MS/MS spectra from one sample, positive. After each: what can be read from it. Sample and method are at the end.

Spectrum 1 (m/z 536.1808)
#1 115.047; 8
#2 128.050; 13
#3 143.079; 100
#4 144.083; 12
#5 160.041; 29
#6 174.057; 32 C7H12NO2S+
#7 218.092; 11 C11H12N3O2+
#8 304.108; 11
#9 333.089; 10
#10 350.115; 27
Call: Tentatively CCN1CCN(C(=O)NC(C(=O)NC(C(=O)O)C2NC(C(=O)O)C(C)(C)S2)c2ccccc2)C(=O)C1=O or a related isomer (C23H29N5O8S, [M+H]+). Class: Carboxylic acids and derivatives. (p = 0.69). It comes off at 3.6 min.
Chance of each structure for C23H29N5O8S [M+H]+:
CCN1CCN(C(=O)NC(C(=O)NC(C(=O)O)C2NC(C(=O)O)C(C)(C)S2)c2ccccc2)C(=O)C1=O, p=0.69
not listed, p=0.31

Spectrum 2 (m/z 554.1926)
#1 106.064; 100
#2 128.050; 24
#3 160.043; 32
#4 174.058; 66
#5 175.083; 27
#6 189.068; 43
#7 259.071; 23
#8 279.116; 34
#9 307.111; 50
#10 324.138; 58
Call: No confident match or formula. It comes off at 2.9 min.

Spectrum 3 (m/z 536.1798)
#1 110.068; 16
#2 143.081; 100 C6H11N2O2+
#3 160.044; 40 C6H10NO2S+
#4 174.055; 34 C10H8NO2+
#5 181.058; 12
#6 201.065; 19
#7 217.078; 15
#8 259.068; 14
#9 333.085; 11
#10 350.122; 13
Call: Tentatively CCN1CCN(C(=O)NC(C(=O)NC(C(=O)O)C2NC(C(=O)O)C(C)(C)S2)c2ccccc2)C(=O)C1=O or a related isomer (C23H29N5O8S, [M+H]+). (p = 0.62). It comes off at 3.6 min.
Chance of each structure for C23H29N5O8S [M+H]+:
CCN1CCN(C(=O)NC(C(=O)NC(C(=O)O)C2NC(C(=O)O)C(C)(C)S2)c2ccccc2)C(=O)C1=O, p=0.62
not listed, p=0.38

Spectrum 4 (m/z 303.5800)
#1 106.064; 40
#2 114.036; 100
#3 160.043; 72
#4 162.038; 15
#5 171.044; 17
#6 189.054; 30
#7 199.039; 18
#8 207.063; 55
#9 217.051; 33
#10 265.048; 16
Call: Not annotated. It comes off at 3.4 min.

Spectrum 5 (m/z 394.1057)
#1 106.064; 30 C7H8N+
#2 114.037; 27 C5H8NS+
#3 132.079; 10 C9H10N+
#4 147.092; 9 C9H11N2+
#5 160.042; 48 C6H10NO2S+
#6 203.081; 8 C11H11N2O2+
#7 218.090; 100 C11H12N3O2+
#8 219.092; 8
#9 304.107; 18
#10 350.114; 7 C16H20N3O4S+ (loss of CO2)
Call: Likely formula C17H19N3O6S ([M+H]+, ion C17H20N3O6S+). This scan alone may not settle the call. (p = 0.83). It comes off at 3.1 min.

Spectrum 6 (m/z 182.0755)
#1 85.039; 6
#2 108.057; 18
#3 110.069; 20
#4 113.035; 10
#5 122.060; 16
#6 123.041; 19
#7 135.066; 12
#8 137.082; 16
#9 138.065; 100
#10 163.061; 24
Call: [M+H]+ of C7H8N4O2, probably Theobromine, Cn1cnc2c1c(=O)[nH]c(=O)n2C. What was isolated is the M+1 isotope of that ion. (p = 0.83). It comes off at 0.7 min.

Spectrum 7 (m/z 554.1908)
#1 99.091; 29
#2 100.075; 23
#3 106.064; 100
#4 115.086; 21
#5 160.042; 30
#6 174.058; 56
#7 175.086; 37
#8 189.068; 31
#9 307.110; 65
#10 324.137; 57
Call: Low-mass fragments fit 115.086 C5H11N2O+, 99.091 C5H11N2+. It comes off at 2.9 min.

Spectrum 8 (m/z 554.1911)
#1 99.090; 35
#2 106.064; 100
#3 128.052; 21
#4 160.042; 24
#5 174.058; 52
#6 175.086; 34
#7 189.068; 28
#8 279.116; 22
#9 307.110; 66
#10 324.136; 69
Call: Low-mass fragments fit 99.090 C5H11N2+. It comes off at 2.9 min.

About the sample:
Species: Homo sapiens
Mass spectrometer: maXis
Material: plasma
Study: S aureus infection biomarkers
